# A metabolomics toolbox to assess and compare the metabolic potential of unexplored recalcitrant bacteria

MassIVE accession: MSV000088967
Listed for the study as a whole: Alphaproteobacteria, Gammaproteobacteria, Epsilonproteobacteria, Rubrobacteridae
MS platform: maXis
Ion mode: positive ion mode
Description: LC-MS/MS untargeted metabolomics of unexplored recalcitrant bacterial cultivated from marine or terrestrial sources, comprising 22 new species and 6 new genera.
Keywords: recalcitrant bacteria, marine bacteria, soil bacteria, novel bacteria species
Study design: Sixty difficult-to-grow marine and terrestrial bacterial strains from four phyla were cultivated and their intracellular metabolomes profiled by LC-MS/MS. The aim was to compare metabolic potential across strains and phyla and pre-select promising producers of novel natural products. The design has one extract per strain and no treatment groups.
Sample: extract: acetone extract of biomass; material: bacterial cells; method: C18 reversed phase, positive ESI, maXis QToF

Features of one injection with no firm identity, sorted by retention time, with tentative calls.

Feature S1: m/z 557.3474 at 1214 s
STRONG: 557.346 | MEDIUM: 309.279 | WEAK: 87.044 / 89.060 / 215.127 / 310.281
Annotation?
By mass alone: 89.060 C4H9O2+, 87.044 C4H7O2+. Possible markers: 89.060 (polyethylene glycol unit).

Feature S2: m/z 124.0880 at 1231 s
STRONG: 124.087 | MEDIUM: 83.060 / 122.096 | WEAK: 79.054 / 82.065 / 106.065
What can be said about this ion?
Main product ions: 83.060 C4H7N2+, 82.065 C5H8N+. Tentative composition C6H10N3+.

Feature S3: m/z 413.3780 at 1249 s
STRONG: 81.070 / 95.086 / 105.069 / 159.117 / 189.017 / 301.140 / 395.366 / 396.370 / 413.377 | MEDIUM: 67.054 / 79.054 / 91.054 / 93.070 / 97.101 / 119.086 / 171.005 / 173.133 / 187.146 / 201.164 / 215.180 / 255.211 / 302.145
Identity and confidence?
Neutral losses: H2O to 395.366. By mass alone: 97.101 C7H13+.

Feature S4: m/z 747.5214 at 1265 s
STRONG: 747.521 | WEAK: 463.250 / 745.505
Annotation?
Composition C38H76NaO12+; not identified further. Another ion of the same compound would help confirm this.

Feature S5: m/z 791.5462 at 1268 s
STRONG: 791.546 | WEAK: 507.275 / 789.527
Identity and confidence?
Composition C40H80NaO13+; not identified further. Another ion of the same compound would help confirm this.

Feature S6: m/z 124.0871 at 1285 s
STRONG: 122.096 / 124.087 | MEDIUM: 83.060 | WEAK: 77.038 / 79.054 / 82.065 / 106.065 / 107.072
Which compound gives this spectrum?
Peaks explained: 83.060 C4H7N2+, 82.065 C5H8N+. Tentative composition C6H10N3+.

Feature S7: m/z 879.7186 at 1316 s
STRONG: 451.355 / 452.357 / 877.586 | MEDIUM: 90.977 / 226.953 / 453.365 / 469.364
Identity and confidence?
Tentative composition C58H96NaO4+. Another ion of the same compound would help confirm this.

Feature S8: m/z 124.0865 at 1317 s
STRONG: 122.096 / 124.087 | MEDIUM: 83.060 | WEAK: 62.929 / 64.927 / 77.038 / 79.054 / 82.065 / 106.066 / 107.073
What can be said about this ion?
Main product ions: 83.060 C4H7N2+, 82.065 C5H8N+. Tentative composition C6H10N3+.

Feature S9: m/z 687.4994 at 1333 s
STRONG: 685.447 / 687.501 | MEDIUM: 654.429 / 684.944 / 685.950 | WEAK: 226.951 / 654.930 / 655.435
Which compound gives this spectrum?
Likely inorganic or metal-containing ion.

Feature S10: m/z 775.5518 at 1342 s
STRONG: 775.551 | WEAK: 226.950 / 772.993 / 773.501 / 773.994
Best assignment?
Tentative composition C40H80NaO12+. Another ion of the same compound would help confirm this.

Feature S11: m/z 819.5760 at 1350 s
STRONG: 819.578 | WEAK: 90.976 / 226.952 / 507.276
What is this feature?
Tentative composition C42H84NaO13+. Another ion of the same compound would help confirm this.

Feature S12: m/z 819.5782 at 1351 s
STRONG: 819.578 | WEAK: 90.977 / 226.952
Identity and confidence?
Tentative composition C42H84NaO13+. Another ion of the same compound would help confirm this.

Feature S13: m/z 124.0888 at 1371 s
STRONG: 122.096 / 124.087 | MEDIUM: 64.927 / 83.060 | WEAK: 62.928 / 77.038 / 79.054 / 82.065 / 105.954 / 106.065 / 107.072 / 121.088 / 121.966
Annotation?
Peaks explained: 83.060 C4H7N2+, 82.065 C5H8N+. Tentative composition C6H10N3+.

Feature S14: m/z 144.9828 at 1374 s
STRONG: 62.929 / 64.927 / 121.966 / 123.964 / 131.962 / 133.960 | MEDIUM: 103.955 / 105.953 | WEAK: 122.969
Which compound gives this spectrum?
Likely inorganic or metal-containing ion.

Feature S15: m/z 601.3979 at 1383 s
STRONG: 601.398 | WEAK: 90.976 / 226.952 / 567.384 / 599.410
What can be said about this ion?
Tentative composition C41H54NaO2+. Another ion of the same compound would help confirm this.

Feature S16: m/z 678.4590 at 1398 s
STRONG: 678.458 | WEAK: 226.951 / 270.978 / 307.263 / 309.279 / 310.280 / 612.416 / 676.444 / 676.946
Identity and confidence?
Tentative composition C39H60N5O5+. A better scan would help confirm this.

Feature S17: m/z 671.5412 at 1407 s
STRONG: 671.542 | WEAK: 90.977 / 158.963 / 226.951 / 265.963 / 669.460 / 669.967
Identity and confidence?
Likely inorganic or metal-containing ion.

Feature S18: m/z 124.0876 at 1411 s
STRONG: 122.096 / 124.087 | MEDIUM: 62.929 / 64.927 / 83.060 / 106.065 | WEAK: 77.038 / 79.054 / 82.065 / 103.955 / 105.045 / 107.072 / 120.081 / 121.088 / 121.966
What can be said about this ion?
Tentative composition C6H10N3+.

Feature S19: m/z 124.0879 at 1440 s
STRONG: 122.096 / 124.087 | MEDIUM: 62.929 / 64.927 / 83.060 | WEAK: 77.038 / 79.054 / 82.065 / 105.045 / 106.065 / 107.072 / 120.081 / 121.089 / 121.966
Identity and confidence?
Tentative composition C6H10N3+.

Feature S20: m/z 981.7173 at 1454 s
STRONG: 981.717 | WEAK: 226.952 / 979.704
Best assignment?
Tentative composition C54H102NaO13+. Another ion of the same compound would help confirm this.

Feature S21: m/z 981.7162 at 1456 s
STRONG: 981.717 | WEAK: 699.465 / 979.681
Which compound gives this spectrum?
Tentative composition C54H102NaO13+. Another ion of the same compound would help confirm this.

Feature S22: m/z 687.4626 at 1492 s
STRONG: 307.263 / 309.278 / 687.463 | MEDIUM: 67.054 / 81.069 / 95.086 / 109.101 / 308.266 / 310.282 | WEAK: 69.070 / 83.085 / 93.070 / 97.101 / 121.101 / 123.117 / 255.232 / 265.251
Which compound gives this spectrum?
By mass alone: 97.101 C7H13+, 69.070 C5H9+. Formula candidates: C37H68O9P+ 0.14.
